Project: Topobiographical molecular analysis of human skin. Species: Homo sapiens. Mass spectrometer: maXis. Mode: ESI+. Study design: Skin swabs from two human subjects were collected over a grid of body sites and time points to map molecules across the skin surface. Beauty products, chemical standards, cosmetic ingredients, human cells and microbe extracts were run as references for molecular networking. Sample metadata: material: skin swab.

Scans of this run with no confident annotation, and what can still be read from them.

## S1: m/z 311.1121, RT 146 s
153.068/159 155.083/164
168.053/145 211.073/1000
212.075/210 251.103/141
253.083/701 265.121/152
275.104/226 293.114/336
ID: Tentative composition C15H19O7+. The call may need more than this one scan. Some main peaks are unassigned, so the spectrum may be mixed.

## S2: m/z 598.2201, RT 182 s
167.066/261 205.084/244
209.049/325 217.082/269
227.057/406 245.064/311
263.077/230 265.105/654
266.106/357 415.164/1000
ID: Tentative composition C28H37O14+. What was isolated is the M+1 isotope of that ion.

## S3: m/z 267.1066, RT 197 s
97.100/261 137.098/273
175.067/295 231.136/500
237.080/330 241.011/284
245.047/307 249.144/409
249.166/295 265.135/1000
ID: Tentative composition C11H15N4O4+. The call may need more than this one scan.

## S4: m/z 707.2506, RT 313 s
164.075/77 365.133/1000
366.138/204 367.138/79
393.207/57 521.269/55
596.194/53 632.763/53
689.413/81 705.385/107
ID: Tentative composition C32H44NaO16+. Confidence 0.55.

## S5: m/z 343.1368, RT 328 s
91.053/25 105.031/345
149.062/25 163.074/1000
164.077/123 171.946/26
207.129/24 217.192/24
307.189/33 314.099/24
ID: Tentative composition C16H23O8+. Confidence 0.65.
Structure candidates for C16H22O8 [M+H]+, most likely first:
  10% O=C(OCCCOC1OC(CO)C(O)C(O)C1O)c1ccccc1 (in silico)
  90% not listed
Peaks:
  105.031 = C7H5O+
  163.074 = C10H11O2+

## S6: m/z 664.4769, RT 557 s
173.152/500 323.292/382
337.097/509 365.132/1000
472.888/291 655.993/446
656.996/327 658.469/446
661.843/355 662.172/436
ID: Tentative composition C36H67NNaO8+. This ion alone may not settle the call.
